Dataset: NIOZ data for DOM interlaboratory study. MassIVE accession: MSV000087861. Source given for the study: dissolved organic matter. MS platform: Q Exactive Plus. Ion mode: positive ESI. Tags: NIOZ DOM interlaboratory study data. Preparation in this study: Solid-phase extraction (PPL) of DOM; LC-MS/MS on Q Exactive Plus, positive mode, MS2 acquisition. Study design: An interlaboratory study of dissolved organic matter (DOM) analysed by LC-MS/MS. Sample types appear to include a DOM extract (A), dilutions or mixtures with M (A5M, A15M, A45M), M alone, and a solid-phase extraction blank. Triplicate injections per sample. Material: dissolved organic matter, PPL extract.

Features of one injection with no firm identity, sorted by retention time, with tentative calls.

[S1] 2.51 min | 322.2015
70.0658|1 (C4H8N+)
72.0814|1 (C4H10N+)
84.0450|1 (C4H6NO+)
98.0602|1 (C5H8NO+)
110.0601|1 (C6H8NO+)
123.1045|3
124.0759|1 (C7H10NO+)
140.1069|1 (C8H14NO+)
192.1748|3 (C13H22N+)
208.0458|2
244.0968|1
276.1245|1
290.1631|1
304.1223|3
304.1577|1
304.1913|1 (C18H26NO3+)
305.1129|2
322.2007|100 (C18H28NO4+ precursor)
C18H28NO4+; most likely C18H27NO4 as [M+H]+. No structure assigned.

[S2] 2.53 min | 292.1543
70.0658|3 (C4H8N+)
72.0814|2 (C4H10N+)
84.0449|2 (C4H6NO+)
84.0813|2 (C5H10N+)
86.0969|2 (C5H12N+)
99.0446|2 (C5H7O2+)
102.0554|2 (C4H8NO2+)
136.0757|1 (C8H10NO+)
139.0867|3
216.1377|2
232.0972|1 (C13H14NO3+)
246.1103|2
260.1101|1
260.1350|2
274.1040|4
274.1451|3 (C16H20NO3+)
275.1397|2
292.1556|100 (C16H22NO4+ precursor)
C16H22NO4+; most likely C16H21NO4 as [M+H]+. No structure assigned.

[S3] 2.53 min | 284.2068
70.0658|4
89.0602|92 (C4H9O2+)
127.0869|6
133.0861|72 (C6H13O3+)
151.0967|5 (C6H15O4+)
155.0813|3
177.1126|13
195.1223|3
239.1490|100 (C10H23O6+)
266.1756|2
Tentatively 3,6,9,12,15-Pentaoxaheptadecan-1-ol, CCOCCOCCOCCOCCOCCO (C12H26O6, [M+NH4]+).
Candidates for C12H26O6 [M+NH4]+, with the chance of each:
- 3,6,9,12,15-Pentaoxaheptadecan-1-ol, CCOCCOCCOCCOCCOCCO (0.54)
- not listed (0.46)

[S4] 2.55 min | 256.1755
70.0658|32 (C4H8N+)
72.0814|22 (C4H10N+)
84.0814|9 (C5H10N+)
89.0602|100 (C4H9O2+)
95.0131|8 (C5H3O2+)
101.0602|17 (C5H9O2+)
128.0710|34 (C6H10NO2+)
130.0863|11 (C6H12NO2+)
133.0861|63 (C6H13O3+)
136.0756|8 (C8H10NO+)
164.0707|7
177.1118|10 (C8H17O4+)
182.1178|21
185.1651|35
196.0964|20
238.1051|12
238.1429|13
239.1493|61 (C10H23O6+)
Ion formula probably C10H26NO6+.
Candidates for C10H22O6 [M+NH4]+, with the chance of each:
- pentaethylene glycol, OCCOCCOCCOCCOCCO (0.30)
- not listed (0.70)

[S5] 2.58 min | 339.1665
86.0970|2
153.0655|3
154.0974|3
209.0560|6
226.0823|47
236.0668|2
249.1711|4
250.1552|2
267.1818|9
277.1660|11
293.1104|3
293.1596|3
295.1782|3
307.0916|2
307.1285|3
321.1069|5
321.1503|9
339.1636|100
Candidate ion formulas, none certain: C15H23N4O5+, score 0.67. Top candidate: [M+H]+ of C15H22N4O5. Assuming C15H23N4O5+: peaks explained: 295.1782 C14H23N4O3+, 277.1660 C14H21N4O2+, 267.1818 C13H23N4O2+, 250.1552 C13H20N3O2+, 249.1711 C13H21N4O+, 236.0668 C10H10N3O4+, 226.0823 C9H12N3O4+, 209.0560 C9H9N2O4+, 154.0974 C7H12N3O+, 153.0655 C7H9N2O2+, 86.0970 C5H12N+.

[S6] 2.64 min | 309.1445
72.0814|3 (C4H10N+)
84.0813|18 (C5H10N+)
85.0846|6
86.0969|4 (C5H12N+)
88.0762|8 (C4H10NO+)
124.0759|3 (C7H10NO+)
129.1023|5 (C6H13N2O+)
231.1141|7 (C13H15N2O2+)
249.1245|3 (C13H17N2O3+)
259.1084|8 (C14H15N2O3+)
263.1013|3
263.1396|4 (C14H19N2O3+)
273.1220|4
277.1183|8 (C14H17N2O4+)
291.0970|9
291.1333|20
292.1182|4 (C15H18NO5+)
309.1451|100 (C15H21N2O5+ precursor)
Composition C15H21N2O5+; not identified further.

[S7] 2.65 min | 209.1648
59.0499|36 (C3H7O+)
69.0706|17 (C5H9+)
89.0602|100
93.0703|14 (C7H9+)
96.0812|94 (C6H10N+)
103.0758|14
107.0859|13 (C8H11+)
113.1076|33 (C6H13N2+)
121.0650|19 (C8H9O+)
133.0861|28
135.0805|15 (C9H11O+)
149.0602|20
149.0963|16 (C10H13O+)
163.0759|15
178.0740|14
181.0976|59
191.1188|13
209.1666|72 (C12H21N2O+ precursor)
Ion formula probably C12H21N2O+.

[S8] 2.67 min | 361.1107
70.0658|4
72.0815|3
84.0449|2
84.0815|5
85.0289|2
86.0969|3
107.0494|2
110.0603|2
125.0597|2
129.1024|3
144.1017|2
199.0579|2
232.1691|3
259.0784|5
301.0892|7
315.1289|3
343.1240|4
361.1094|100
Losses from the precursor: C2H4O2 to 301.0892, C6H10O5 to 199.0579. Fragments with one fitting formula: 129.1024 C6H13N2O+, 125.0597 C7H9O2+, 110.0603 C6H8NO+, 107.0494 C7H7O+, 86.0969 C5H12N+, 85.0289 C4H5O2+, 84.0815 C5H10N+, 84.0449 C4H6NO+, 72.0815 C4H10N+, 70.0658 C4H8N+. Commonly read as 86.0969 (leucine or isoleucine immonium), 84.0815 (lysine or pipecolate immonium), 84.0449 (glutamate or glutamine fragment), though other structures fit.

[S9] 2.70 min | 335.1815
84.0448|7 (C4H6NO+)
98.0606|7 (C5H8NO+)
115.0395|8 (C5H7O3+)
126.0553|21 (C6H8NO2+)
138.0551|100 (C7H8NO2+)
144.0657|20 (C6H10NO3+)
168.0658|36 (C8H10NO3+)
176.1073|8 (C11H14NO+)
186.0764|36 (C8H12NO4+)
273.1238|7
275.1017|7
289.1172|14 (C12H19NO7+•)
290.1236|26 (C12H20NO7+)
291.1344|8
303.0976|9
303.1337|11
317.1127|24
317.1498|23
Ion formula probably C14H27N2O7+.

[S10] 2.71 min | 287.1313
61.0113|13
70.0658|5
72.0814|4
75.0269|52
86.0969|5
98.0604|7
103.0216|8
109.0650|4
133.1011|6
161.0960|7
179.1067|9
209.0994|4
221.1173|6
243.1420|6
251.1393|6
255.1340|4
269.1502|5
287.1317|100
Losses from the precursor: CO2 to 243.1420. Fragments with one fitting formula: 133.1011 C10H13+, 109.0650 C7H9O+, 98.0604 C5H8NO+, 86.0969 C5H12N+, 72.0814 C4H10N+, 70.0658 C4H8N+.

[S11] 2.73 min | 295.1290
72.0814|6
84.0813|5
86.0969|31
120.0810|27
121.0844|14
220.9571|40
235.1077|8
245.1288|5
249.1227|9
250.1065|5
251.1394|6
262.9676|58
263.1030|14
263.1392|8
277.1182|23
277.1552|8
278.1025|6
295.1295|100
C14H19N2O5+; most likely C14H18N2O5 as [M+H]+. No structure assigned.

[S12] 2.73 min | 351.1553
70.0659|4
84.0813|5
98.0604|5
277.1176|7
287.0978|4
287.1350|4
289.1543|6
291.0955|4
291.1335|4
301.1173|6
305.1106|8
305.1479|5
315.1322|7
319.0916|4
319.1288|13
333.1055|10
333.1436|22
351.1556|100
Ion formula probably C17H23N2O6+. This scan alone may not settle the call.

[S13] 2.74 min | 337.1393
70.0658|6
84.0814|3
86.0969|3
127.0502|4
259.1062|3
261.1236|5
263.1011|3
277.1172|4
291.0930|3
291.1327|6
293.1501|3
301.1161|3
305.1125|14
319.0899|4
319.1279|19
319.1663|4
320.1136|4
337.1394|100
Ion formula probably C16H21N2O6+. This scan alone may not settle the call.

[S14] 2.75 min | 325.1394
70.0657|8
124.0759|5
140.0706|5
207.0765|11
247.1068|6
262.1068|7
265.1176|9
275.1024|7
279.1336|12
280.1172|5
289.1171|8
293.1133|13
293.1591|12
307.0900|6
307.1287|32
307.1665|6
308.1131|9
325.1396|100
Ion formula probably C15H21N2O6+.

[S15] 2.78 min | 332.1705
68.0502|32 (C4H6N+)
69.0342|4 (C4H5O+)
72.0814|27 (C4H10N+)
80.0501|25 (C5H6N+)
83.0497|11 (C5H7O+)
86.0970|7 (C5H12N+)
97.0653|10 (C6H9O+)
98.0605|100 (C5H8NO+)
101.0602|9 (C5H9O2+)
111.0444|21 (C6H7O2+)
129.0549|13 (C6H9O3+)
143.0704|35 (C7H11O3+)
157.0861|5 (C8H13O3+)
158.0813|25 (C7H12NO3+)
171.1493|6
175.0968|14 (C8H15O4+)
217.1075|6 (C10H17O5+)
287.1033|4
C15H26NO7+; most likely C15H25NO7 as [M+H]+. No structure assigned.

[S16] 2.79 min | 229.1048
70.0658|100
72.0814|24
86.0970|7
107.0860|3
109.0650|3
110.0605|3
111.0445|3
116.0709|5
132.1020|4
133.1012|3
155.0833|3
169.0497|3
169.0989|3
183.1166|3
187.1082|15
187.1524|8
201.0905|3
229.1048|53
Fragments with one fitting formula: 86.0970 C5H12N+, 72.0814 C4H10N+, 70.0658 C4H8N+. Commonly read as 70.0658 (proline immonium), though other structures fit.

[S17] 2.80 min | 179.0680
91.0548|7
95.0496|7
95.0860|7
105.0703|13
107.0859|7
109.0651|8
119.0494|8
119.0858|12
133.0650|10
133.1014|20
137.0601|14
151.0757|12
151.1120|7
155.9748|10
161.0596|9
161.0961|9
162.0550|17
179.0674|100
Ion formula probably C8H12NaO3+.

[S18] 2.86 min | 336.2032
60.0564|18
70.0658|100 (C4H8N+)
102.0555|14 (C4H8NO2+)
112.0873|24 (C5H10N3+)
120.0810|9 (C8H10N+)
122.0716|19 (C6H8N3+)
140.0820|8 (C6H10N3O+)
157.1088|11 (C6H13N4O+)
174.0766|12
175.0797|11
180.1050|11
188.0921|12
189.0983|14 (C6H13N4O3+)
208.1374|7
276.1773|9
277.1623|12
319.1413|7
319.1859|32
C16H26N5O3+; most likely C16H25N5O3 as [M+H]+. No structure assigned. This scan alone may not settle the call.

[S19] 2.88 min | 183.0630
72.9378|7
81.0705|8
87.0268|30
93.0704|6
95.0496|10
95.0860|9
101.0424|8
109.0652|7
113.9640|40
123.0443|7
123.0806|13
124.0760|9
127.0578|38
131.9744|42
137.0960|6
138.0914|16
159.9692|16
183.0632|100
Fragments with one fitting formula: 81.0705 C6H9+.

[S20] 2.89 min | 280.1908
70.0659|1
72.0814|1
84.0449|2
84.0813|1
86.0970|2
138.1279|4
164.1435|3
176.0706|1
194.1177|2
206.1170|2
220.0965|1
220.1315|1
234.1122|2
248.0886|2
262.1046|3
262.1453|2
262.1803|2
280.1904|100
Composition C16H26NO3+; not identified further.

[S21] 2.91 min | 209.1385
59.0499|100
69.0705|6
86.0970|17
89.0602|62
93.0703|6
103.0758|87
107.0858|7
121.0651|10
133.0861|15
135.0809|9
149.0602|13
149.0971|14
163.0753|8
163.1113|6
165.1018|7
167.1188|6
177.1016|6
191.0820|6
Fragments with one fitting formula: 133.0861 C6H13O3+, 103.0758 C5H11O2+, 89.0602 C4H9O2+, 86.0970 C5H12N+, 69.0705 C5H9+. Commonly read as 89.0602 (polyethylene glycol unit), 86.0970 (leucine or isoleucine immonium), though other structures fit.

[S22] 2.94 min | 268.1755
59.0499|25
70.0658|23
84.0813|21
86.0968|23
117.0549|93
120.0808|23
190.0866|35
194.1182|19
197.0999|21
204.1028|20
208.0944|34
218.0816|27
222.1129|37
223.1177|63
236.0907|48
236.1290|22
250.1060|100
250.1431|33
Ion formula probably C11H26NO6+. This spectrum alone may not be enough to confirm it.

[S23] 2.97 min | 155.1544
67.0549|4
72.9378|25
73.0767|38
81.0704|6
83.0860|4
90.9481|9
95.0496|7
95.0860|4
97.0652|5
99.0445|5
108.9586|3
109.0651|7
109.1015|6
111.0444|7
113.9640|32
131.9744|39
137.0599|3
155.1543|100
Ion formula probably C9H19N2+. This scan alone may not settle the call.

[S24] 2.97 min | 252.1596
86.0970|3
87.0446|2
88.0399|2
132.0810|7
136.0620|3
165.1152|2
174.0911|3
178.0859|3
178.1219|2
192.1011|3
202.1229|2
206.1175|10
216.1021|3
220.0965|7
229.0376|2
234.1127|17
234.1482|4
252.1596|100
Composition C14H22NO3+; not identified further.

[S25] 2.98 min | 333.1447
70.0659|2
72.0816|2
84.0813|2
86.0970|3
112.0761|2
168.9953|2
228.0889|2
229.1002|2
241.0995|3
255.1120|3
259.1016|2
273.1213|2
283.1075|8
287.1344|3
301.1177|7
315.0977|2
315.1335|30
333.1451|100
C17H21N2O5+; most likely C17H20N2O5 as [M+H]+. No structure assigned.
